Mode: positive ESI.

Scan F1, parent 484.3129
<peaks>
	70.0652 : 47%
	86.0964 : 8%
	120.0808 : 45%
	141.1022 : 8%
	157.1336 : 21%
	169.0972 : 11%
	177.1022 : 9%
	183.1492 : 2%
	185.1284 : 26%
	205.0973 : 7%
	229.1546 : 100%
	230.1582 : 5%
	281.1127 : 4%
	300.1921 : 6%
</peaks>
Best ion formula, uncertain: C23H42N5O6+. This ion alone may not settle the call. Elutes at 200 s.
Fragment ions: 70.0652 = C4H8N+; 86.0964 = C5H12N+; 120.0808 = C8H10N+; 141.1022 = C7H13N2O+; 157.1336 = C8H17N2O+; 169.0972 = C8H13N2O2+; 177.1022 = C10H13N2O+; 185.1284 = C9H17N2O2+; 205.0973 = C11H13N2O2+; 229.1546 = C11H21N2O3+; 300.1921 = C14H26N3O4+

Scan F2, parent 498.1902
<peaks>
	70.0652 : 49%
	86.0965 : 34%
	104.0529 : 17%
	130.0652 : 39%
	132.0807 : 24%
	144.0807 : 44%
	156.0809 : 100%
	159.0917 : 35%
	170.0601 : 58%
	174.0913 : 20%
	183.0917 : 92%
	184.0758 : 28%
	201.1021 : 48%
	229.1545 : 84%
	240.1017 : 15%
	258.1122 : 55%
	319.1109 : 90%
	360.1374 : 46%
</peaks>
Ranked ion formulas (unconfirmed): C22H32N3O8S+ 0.46. Small ions: 159.0917 C10H11N2+, 156.0809 C11H10N+, 144.0807 C10H10N+, 132.0807 C9H10N+, 130.0652 C9H8N+, 86.0965 C5H12N+, 70.0652 C4H8N+. Elutes at 218 s.

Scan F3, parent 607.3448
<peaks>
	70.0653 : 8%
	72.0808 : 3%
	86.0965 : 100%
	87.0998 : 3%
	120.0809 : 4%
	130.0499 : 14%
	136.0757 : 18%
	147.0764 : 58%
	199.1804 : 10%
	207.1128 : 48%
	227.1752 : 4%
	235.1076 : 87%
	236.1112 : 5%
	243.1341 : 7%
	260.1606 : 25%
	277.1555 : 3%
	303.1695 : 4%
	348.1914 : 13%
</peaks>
Best ion formula, uncertain: C29H47N6O8+. Elutes at 193 s.
Fragment ions: 70.0653 = C4H8N+; 86.0965 = C5H12N+; 130.0499 = C5H8NO3+; 136.0757 = C8H10NO+; 147.0764 = C5H11N2O3+; 199.1804 = C11H23N2O+; 207.1128 = C11H15N2O2+; 235.1076 = C12H15N2O3+; 243.1341 = C11H19N2O4+; 260.1606 = C11H22N3O4+; 303.1695 = C17H23N2O3+; 348.1914 = C18H26N3O4+

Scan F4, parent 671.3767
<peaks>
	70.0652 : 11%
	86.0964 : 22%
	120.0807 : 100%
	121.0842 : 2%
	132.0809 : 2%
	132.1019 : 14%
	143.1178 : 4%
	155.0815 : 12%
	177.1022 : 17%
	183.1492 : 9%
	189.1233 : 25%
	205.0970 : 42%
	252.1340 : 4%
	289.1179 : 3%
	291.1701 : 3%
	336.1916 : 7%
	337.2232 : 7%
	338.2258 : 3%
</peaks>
Ranked ion formulas (unconfirmed): C34H51N6O8+ 0.14. Small ions: 155.0815 C7H11N2O2+, 132.1019 C6H14NO2+, 120.0807 C8H10N+, 86.0964 C5H12N+, 70.0652 C4H8N+. Elutes at 207 s.

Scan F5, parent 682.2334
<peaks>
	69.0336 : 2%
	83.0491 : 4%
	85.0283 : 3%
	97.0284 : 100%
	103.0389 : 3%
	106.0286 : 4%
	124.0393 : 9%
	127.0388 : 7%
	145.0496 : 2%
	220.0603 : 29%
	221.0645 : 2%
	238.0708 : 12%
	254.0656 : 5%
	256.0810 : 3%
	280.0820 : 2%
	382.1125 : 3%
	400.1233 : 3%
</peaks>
Ion C31H40NO16+, likely [M+H]+ of C31H39NO16; structure open. Elutes at 210 s.
Fragment ions: 83.0491 = C5H7O+; 97.0284 = C5H5O2+; 106.0286 = C6H4NO+; 124.0393 = C6H6NO2+; 127.0388 = C6H7O3+; 220.0603 = C11H10NO4+; 238.0708 = C11H12NO5+; 254.0656 = C11H12NO6+

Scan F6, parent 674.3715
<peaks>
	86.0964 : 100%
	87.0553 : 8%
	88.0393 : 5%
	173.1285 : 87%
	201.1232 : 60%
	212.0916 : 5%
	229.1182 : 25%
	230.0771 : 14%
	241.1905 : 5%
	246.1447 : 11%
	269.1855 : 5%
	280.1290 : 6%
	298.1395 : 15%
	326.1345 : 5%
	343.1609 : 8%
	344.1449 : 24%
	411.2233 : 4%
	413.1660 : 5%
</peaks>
Best ion formula, uncertain: C29H52N7O11+. Elutes at 209 s.
Fragment ions: 86.0964 = C5H12N+; 87.0553 = C3H7N2O+; 88.0393 = C3H6NO2+; 173.1285 = C8H17N2O2+; 201.1232 = C9H17N2O3+; 212.0916 = C10H14NO4+; 229.1182 = C10H17N2O4+; 230.0771 = C8H12N3O5+; 241.1905 = C13H25N2O2+; 246.1447 = C10H20N3O4+; 269.1855 = C14H25N2O3+; 280.1290 = C13H18N3O4+; 298.1395 = C13H20N3O5+; 326.1345 = C14H20N3O6+; 344.1449 = C14H22N3O7+; 413.1660 = C17H25N4O8+
Candidates for C29H51N7O11 [M+H]+, with the chance of each: CC(C)CC(NC(=O)C(N)CCC(=O)O)C(=O)NC(CC(N)=O)C(=O)NC(C(=O)NC(C(=O)NC(C(=O)O)C(C)C)C(C)O)C(C)C 0.06; CC(C)CC(N)C(=O)NC(C(=O)NC(CC(N)=O)C(=O)NC(C(=O)NC(C(=O)NC(CCC(=O)O)C(=O)O)C(C)O)C(C)C)C(C)C 0.06; CCC(C)C(NC(=O)C(NC(=O)C(N)C(C)O)C(C)C)C(=O)NC(CC(=O)O)C(=O)NC(CC(C)C)C(=O)NC(CC(N)=O)C(=O)O (in silico) 0.04; not listed 0.84

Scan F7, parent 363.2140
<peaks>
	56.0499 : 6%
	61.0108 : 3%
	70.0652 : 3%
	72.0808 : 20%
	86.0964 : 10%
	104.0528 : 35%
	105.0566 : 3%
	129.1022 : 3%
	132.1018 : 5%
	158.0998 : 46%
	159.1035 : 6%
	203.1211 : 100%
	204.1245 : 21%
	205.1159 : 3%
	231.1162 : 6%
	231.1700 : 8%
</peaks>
Best ion formula, uncertain: C16H32N3O4S+. The selected precursor is its M+1 isotope peak. Elutes at 198 s.

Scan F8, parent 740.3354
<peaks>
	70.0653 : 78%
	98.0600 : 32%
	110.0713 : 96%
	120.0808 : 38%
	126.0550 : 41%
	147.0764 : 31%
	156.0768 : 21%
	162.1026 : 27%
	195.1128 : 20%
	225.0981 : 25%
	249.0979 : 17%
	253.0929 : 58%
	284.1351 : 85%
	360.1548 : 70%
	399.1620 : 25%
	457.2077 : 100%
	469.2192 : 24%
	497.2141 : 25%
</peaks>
Ranked ion formulas (unconfirmed): C33H50N5O14+ 0.11. Small ions: 162.1026 C9H12N3+, 156.0768 C6H10N3O2+, 147.0764 C5H11N2O3+, 126.0550 C6H8NO2+, 120.0808 C8H10N+, 110.0713 C5H8N3+, 98.0600 C5H8NO+, 70.0653 C4H8N+. Elutes at 192 s.

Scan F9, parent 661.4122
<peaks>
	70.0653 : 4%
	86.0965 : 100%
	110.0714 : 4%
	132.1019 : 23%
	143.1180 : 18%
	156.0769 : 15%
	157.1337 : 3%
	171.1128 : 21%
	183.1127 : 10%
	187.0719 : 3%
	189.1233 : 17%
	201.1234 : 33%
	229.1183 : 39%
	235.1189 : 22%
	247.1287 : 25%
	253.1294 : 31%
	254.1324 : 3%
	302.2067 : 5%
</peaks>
Ranked ion formulas (unconfirmed): C30H57N6O10+ 0.38. Small ions: 171.1128 C8H15N2O2+, 156.0769 C6H10N3O2+, 143.1180 C7H15N2O+, 132.1019 C6H14NO2+, 86.0965 C5H12N+. Elutes at 195 s.

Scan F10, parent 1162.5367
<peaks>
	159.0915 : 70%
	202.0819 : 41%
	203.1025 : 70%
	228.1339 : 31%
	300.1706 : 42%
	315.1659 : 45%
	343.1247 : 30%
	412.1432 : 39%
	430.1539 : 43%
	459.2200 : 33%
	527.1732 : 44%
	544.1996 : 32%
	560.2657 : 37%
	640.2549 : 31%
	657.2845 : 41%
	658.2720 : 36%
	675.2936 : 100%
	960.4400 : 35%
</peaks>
Small ions: 159.0915 C10H11N2+. Elutes at 206 s.

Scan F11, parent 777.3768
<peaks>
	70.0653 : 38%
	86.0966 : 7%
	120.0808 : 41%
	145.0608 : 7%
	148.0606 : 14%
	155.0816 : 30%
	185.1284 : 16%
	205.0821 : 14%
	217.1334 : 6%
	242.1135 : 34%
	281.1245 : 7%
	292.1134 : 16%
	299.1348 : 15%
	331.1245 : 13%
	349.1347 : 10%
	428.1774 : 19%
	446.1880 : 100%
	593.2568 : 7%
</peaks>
Small ions: 155.0816 C7H11N2O2+, 148.0606 C5H10NO4+, 145.0608 C5H9N2O3+, 120.0808 C8H10N+, 86.0966 C5H12N+, 70.0653 C4H8N+. Elutes at 193 s.

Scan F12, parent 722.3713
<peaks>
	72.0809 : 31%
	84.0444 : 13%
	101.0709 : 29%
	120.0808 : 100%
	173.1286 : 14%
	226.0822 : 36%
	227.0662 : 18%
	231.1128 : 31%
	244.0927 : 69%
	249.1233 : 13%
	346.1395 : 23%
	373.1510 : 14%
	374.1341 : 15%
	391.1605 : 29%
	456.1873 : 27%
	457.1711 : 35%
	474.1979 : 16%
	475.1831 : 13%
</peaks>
Best ion formula, uncertain: C33H52N7O11+. Elutes at 213 s.
Fragment ions: 72.0809 = C4H10N+; 84.0444 = C4H6NO+; 101.0709 = C4H9N2O+; 120.0808 = C8H10N+; 173.1286 = C8H17N2O2+; 226.0822 = C9H12N3O4+; 227.0662 = C9H11N2O5+; 231.1128 = C13H15N2O2+; 244.0927 = C9H14N3O5+; 249.1233 = C13H17N2O3+; 346.1395 = C17H20N3O5+; 373.1510 = C18H21N4O5+; 374.1341 = C18H20N3O6+; 475.1831 = C22H27N4O8+
Candidates for C33H51N7O11 [M+H]+, with the chance of each: CC(C)CC(NC(=O)C(NC(=O)C(Cc1ccccc1)NC(=O)C(NC(=O)C(CC(=O)O)NC(=O)C(N)CCC(N)=O)C(C)C)C(C)O)C(=O)O 0.13; CCC(C)C(NC(=O)C(NC(=O)C(CC(N)=O)NC(=O)C(CCC(=O)O)NC(=O)C(N)Cc1ccccc1)C(C)O)C(=O)NC(C(=O)O)C(C)C 0.06; CC(C)CC(NC(=O)C(N)Cc1ccccc1)C(=O)NC(CC(C)C)C(=O)NC(CC(=O)O)C(=O)NC(CO)C(=O)NC(CCC(N)=O)C(=O)O 0.05; CC(C)CC(N)C(=O)NC(CCC(N)=O)C(=O)NC(CC(=O)O)C(=O)NC(C(=O)NC(Cc1ccccc1)C(=O)NC(C(=O)O)C(C)O)C(C)C 0.04; not listed 0.72

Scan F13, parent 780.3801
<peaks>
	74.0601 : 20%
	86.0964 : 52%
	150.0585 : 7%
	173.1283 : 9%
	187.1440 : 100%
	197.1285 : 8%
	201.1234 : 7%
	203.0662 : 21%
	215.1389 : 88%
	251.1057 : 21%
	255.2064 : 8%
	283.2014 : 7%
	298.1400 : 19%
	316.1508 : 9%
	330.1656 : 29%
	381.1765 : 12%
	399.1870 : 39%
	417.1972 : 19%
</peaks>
Small ions: 173.1283 C8H17N2O2+, 86.0964 C5H12N+, 74.0601 C3H8NO+. Elutes at 201 s.

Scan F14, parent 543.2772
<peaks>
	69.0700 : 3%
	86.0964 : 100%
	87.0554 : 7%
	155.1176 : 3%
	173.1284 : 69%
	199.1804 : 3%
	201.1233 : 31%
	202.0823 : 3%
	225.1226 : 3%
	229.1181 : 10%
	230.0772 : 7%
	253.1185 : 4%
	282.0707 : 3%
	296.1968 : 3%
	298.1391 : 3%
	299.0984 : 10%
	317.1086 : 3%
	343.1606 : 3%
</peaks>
Ranked ion formulas (unconfirmed): C23H39N6O9+ 0.10. Small ions: 173.1284 C8H17N2O2+, 87.0554 C3H7N2O+, 86.0964 C5H12N+. Elutes at 210 s.

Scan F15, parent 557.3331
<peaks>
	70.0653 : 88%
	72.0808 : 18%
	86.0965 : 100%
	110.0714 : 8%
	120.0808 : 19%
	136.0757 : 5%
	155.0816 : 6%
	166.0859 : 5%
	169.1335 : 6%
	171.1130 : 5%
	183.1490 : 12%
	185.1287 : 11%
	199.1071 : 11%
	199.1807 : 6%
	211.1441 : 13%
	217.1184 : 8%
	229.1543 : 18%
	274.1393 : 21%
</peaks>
Best ion formula, uncertain: C30H45N4O6+. This ion alone may not settle the call. Elutes at 193 s.
Fragment ions: 70.0653 = C4H8N+; 72.0808 = C4H10N+; 86.0965 = C5H12N+; 110.0714 = C5H8N3+; 120.0808 = C8H10N+; 136.0757 = C8H10NO+; 155.0816 = C7H11N2O2+; 166.0859 = C9H12NO2+; 169.1335 = C9H17N2O+; 171.1130 = C8H15N2O2+; 183.1490 = C10H19N2O+; 185.1287 = C9H17N2O2+; 199.1071 = C9H15N2O3+; 199.1807 = C11H23N2O+; 211.1441 = C11H19N2O2+; 217.1184 = C9H17N2O4+; 229.1543 = C11H21N2O3+; 274.1393 = C11H20N3O5+

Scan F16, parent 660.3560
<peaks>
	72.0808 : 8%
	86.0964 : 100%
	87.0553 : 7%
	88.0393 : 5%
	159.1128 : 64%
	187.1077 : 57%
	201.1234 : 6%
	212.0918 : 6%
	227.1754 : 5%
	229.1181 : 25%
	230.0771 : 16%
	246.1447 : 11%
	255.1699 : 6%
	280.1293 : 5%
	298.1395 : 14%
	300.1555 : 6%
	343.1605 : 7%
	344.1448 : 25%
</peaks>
Best ion formula, uncertain: C28H50N7O11+. Elutes at 198 s.
Fragment ions: 72.0808 = C4H10N+; 86.0964 = C5H12N+; 87.0553 = C3H7N2O+; 88.0393 = C3H6NO2+; 159.1128 = C7H15N2O2+; 187.1077 = C8H15N2O3+; 201.1234 = C9H17N2O3+; 212.0918 = C10H14NO4+; 227.1754 = C12H23N2O2+; 229.1181 = C10H17N2O4+; 230.0771 = C8H12N3O5+; 246.1447 = C10H20N3O4+; 255.1699 = C13H23N2O3+; 280.1293 = C13H18N3O4+; 298.1395 = C13H20N3O5+; 300.1555 = C13H22N3O5+; 344.1448 = C14H22N3O7+
Candidates for C28H49N7O11 [M+H]+, with the chance of each: CCC(C)C(N)C(=O)NC(CC(C)C)C(=O)NC(CC(=O)O)C(=O)NCC(=O)NCC(=O)NC(C(=O)NC(CO)C(=O)O)C(C)C 0.04; CC(C)CC(N)C(=O)NC(CO)C(=O)NC(C(=O)NC(CC(=O)O)C(=O)NC(C(=O)NC(CCC(N)=O)C(=O)O)C(C)C)C(C)C (in silico) 0.04; CCC(C)C(N)C(=O)NC(CO)C(=O)NC(C(=O)NC(CC(N)=O)C(=O)NC(CC(=O)O)C(=O)NC(C(=O)O)C(C)C)C(C)CC (in silico) 0.03; not listed 0.89

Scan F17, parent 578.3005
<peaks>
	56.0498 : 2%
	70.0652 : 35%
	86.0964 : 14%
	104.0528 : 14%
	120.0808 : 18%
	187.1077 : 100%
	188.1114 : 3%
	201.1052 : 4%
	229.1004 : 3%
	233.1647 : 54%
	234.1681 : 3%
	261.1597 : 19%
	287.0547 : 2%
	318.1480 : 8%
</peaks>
Best ion formula, uncertain: C28H44N5O6S+. Elutes at 211 s.
Fragment ions: 70.0652 = C4H8N+; 86.0964 = C5H12N+; 104.0528 = C4H10NS+; 120.0808 = C8H10N+; 187.1077 = C8H15N2O3+; 233.1647 = C14H21N2O+; 261.1597 = C15H21N2O2+; 318.1480 = C13H24N3O4S+
Candidates for C28H43N5O6S [M+H]+, with the chance of each: CC(C)CC(NC(=O)C(Cc1ccccc1)NC(=O)C(C)NCCS)C(=O)N1CCCC1C(=O)NC(C)C(=O)O 0.20; not listed 0.80

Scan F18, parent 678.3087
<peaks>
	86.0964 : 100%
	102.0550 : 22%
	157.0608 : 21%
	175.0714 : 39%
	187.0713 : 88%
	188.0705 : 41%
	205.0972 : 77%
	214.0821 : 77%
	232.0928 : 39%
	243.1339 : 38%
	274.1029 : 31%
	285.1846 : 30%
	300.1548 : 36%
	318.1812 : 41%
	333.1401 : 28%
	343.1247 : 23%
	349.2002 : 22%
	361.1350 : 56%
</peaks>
Best ion formula, uncertain: C30H44N7O11+. Elutes at 206 s.
Fragment ions: 86.0964 = C5H12N+; 102.0550 = C4H8NO2+; 157.0608 = C6H9N2O3+; 175.0714 = C6H11N2O4+; 187.0713 = C7H11N2O4+; 188.0705 = C11H10NO2+; 205.0972 = C11H13N2O2+; 214.0821 = C8H12N3O4+; 232.0928 = C8H14N3O5+; 243.1339 = C11H19N2O4+; 274.1029 = C10H16N3O6+; 285.1846 = C19H25O2+; 300.1548 = C13H22N3O5+; 318.1812 = C17H24N3O3+; 343.1247 = C13H19N4O7+; 349.2002 = C20H29O5+; 361.1350 = C13H21N4O8+

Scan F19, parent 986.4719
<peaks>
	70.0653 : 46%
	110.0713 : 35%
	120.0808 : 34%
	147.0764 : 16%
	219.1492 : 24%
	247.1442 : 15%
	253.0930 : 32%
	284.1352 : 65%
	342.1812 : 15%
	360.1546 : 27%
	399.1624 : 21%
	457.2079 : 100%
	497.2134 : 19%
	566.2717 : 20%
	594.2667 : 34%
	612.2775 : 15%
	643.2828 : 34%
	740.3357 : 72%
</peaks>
Small ions: 147.0764 C5H11N2O3+, 120.0808 C8H10N+, 110.0713 C5H8N3+, 70.0653 C4H8N+. Elutes at 191 s.

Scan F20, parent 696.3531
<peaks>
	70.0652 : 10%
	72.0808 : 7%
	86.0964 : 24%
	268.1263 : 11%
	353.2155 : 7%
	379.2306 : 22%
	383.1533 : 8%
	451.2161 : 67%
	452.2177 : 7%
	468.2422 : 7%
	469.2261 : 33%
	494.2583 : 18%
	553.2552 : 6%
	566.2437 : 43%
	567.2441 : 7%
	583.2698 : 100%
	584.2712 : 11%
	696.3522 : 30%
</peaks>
Small ions: 86.0964 C5H12N+, 72.0808 C4H10N+, 70.0652 C4H8N+. Elutes at 211 s.

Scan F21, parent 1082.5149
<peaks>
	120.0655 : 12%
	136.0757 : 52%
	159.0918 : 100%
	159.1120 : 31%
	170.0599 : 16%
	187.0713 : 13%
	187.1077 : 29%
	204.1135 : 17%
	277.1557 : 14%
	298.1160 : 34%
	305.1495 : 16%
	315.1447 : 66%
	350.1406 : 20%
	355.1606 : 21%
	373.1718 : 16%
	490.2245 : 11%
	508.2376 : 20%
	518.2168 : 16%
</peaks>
Small ions: 159.0918 C10H11N2+, 136.0757 C8H10NO+, 120.0655 C4H10NO3+. Elutes at 214 s.

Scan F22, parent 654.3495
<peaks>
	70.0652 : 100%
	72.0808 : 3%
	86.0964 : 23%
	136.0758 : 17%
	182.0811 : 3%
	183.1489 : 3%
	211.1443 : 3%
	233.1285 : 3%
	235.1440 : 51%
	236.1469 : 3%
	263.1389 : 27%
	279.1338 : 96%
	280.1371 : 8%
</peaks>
Small ions: 136.0758 C8H10NO+, 86.0964 C5H12N+, 70.0652 C4H8N+. Elutes at 211 s.

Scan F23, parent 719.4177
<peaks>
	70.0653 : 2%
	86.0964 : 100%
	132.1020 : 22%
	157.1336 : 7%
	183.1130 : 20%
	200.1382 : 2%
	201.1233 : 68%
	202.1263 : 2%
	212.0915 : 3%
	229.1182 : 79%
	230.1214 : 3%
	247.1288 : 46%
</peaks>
Best ion formula, uncertain: C32H59N6O12+. This ion alone may not settle the call. Elutes at 196 s.
Fragment ions: 86.0964 = C5H12N+; 132.1020 = C6H14NO2+; 157.1336 = C8H17N2O+; 183.1130 = C9H15N2O2+; 201.1233 = C9H17N2O3+; 229.1182 = C10H17N2O4+; 247.1288 = C10H19N2O5+

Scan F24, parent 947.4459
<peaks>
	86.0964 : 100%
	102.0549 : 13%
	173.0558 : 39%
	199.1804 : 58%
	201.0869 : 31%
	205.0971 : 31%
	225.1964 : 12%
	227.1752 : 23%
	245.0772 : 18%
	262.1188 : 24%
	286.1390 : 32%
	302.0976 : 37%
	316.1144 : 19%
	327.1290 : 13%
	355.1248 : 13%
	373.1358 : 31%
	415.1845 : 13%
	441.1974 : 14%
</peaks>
Best ion formula, uncertain: C42H63N10O15+. This spectrum alone may not be enough to confirm it. Elutes at 207 s.
Fragment ions: 86.0964 = C5H12N+; 102.0549 = C4H8NO2+; 173.0558 = C6H9N2O4+; 199.1804 = C11H23N2O+; 201.0869 = C8H13N2O4+; 205.0971 = C11H13N2O2+; 225.1964 = C13H25N2O+; 227.1752 = C12H23N2O2+; 262.1188 = C13H16N3O3+; 286.1390 = C12H20N3O5+; 302.0976 = C11H16N3O7+; 355.1248 = C14H19N4O7+; 415.1845 = C18H23N8O4+

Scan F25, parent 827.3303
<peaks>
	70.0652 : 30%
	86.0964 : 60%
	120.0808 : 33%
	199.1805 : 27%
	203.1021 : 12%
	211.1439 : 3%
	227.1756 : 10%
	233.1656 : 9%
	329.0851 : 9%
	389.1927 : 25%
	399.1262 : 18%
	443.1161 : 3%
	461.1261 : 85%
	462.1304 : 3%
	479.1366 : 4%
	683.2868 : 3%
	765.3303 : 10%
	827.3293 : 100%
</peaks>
Small ions: 120.0808 C8H10N+, 86.0964 C5H12N+, 70.0652 C4H8N+. Elutes at 219 s.

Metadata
Species named by the depositors: Mammalia
Acquired on: Q Exactive
Sample metadata: material: in vitro digested food; extract: 50% methanol; method: LC-MS/MS, Q Exactive, DDA
Dataset: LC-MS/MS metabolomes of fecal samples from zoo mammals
